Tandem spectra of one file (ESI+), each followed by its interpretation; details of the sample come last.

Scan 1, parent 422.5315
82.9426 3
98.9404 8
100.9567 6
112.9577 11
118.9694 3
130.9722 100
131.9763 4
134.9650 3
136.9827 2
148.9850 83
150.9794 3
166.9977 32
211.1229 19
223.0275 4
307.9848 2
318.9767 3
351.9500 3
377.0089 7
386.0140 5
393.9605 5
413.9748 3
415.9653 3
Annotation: Likely inorganic or metal-containing ion. (p = 0.80). Observed at 0.0 min.

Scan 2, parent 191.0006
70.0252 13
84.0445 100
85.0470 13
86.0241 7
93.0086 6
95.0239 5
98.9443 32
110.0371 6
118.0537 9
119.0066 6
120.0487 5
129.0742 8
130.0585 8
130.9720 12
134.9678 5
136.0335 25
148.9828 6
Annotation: Likely inorganic or metal-containing ion. This scan alone may not settle the call. (p = 0.76). Observed at 0.2 min.

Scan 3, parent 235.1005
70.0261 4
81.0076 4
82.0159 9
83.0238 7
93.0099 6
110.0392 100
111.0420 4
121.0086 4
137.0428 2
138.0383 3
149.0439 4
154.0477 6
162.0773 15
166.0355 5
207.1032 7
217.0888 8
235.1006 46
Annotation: No confident match or formula. Observed at 0.3 min.

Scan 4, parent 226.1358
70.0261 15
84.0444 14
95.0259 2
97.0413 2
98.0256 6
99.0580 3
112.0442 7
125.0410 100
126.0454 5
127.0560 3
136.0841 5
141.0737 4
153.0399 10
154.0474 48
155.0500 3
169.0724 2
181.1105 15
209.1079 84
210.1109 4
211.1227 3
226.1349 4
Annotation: Ion C14H16N3+, likely [M+H]+ of C14H15N3; structure open. Some main peaks are unassigned, so the spectrum may be mixed. Observed at 0.3 min.

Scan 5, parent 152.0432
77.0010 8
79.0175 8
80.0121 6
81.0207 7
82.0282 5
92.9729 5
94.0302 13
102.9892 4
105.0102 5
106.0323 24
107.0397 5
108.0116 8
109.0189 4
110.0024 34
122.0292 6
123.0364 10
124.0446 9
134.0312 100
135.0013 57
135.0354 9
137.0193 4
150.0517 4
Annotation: Mass differences fit H2O to 134.0312. Low-mass fragments fit 79.0175 C5H3O+. Observed at 0.3 min.

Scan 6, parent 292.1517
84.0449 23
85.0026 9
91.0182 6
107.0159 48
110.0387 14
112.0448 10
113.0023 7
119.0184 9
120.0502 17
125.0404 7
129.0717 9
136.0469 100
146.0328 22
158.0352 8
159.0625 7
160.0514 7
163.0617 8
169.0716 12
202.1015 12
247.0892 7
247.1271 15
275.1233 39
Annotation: Low-mass fragments fit 169.0716 C6H9N4O2+, 84.0449 C4H6NO+. Observed at 0.4 min.

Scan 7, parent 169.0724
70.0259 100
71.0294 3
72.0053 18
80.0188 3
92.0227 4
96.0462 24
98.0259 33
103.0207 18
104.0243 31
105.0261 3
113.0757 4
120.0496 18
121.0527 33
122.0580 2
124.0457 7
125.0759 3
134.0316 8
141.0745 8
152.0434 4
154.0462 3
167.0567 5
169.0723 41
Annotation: Best ion formula, uncertain: C6H9N4O2+. Another ion of the same compound would help confirm this. Observed at 0.5 min.

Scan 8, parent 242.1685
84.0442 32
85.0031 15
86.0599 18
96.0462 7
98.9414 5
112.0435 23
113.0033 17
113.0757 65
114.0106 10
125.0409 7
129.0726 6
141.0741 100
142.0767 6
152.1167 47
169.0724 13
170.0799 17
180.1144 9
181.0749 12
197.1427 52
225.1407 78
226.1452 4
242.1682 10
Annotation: Mass differences fit NH3 to 225.1407. Observed at 0.6 min.

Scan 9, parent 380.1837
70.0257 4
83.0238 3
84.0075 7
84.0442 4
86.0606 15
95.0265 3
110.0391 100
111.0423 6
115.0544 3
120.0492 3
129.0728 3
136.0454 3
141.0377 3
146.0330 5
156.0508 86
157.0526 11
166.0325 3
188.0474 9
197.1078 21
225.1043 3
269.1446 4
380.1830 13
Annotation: Low-mass fragments fit 86.0606 C4H8NO+, 84.0075 C3H2NO2+. Observed at 0.8 min.

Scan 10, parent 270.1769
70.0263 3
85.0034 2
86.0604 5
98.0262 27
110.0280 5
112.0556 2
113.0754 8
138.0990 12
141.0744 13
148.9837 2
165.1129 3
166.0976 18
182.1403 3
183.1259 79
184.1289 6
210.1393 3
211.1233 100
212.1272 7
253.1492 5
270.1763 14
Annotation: Not annotated. Observed at 0.8 min.

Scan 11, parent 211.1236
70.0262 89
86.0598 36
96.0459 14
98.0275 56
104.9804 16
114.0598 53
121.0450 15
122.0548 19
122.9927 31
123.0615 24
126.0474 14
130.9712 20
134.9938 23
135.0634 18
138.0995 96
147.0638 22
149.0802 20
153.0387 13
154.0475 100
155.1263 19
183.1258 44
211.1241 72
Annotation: Not annotated. Observed at 0.9 min.

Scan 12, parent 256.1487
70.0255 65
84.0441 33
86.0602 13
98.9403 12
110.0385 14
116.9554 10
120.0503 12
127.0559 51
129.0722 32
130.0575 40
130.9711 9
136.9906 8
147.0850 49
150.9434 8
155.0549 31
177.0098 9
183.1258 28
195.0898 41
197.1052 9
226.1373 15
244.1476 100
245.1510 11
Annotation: Mass differences fit CH2O to 226.1373. Low-mass fragments fit 86.0602 C4H8NO+, 84.0441 C4H6NO+. Observed at 0.9 min.

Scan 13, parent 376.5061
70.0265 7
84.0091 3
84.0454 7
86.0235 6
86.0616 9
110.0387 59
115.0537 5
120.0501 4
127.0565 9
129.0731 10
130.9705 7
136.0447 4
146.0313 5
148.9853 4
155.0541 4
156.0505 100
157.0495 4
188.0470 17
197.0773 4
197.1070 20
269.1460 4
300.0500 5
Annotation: Low-mass fragments fit 115.0537 C9H7+, 86.0235 C3H4NO2+. Observed at 0.9 min.

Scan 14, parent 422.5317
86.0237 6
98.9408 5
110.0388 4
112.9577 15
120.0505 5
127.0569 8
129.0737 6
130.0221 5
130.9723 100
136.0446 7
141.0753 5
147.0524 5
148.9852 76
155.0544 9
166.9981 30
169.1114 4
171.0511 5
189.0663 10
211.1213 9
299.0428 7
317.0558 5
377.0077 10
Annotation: Likely inorganic or metal-containing ion. (p = 0.80). Observed at 1.0 min.

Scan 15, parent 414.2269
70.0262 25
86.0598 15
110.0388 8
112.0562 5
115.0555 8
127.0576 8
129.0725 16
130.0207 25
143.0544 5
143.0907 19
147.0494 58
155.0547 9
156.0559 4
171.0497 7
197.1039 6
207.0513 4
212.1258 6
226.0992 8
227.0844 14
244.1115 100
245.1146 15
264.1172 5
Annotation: Reads as magnesium adduct ion (MgC18H36N3O4S+). (p = 0.63). Observed at 1.2 min.

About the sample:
Organism: Staphylococcus sp.
Mass spectrometer: impact HD
Sample: material: culture extract of skin isolate; extract: SPE HLB, 100% MeOH elution; medium: TSB; setting: human skin isolate
Study: Human Skin Microbiome Isolates
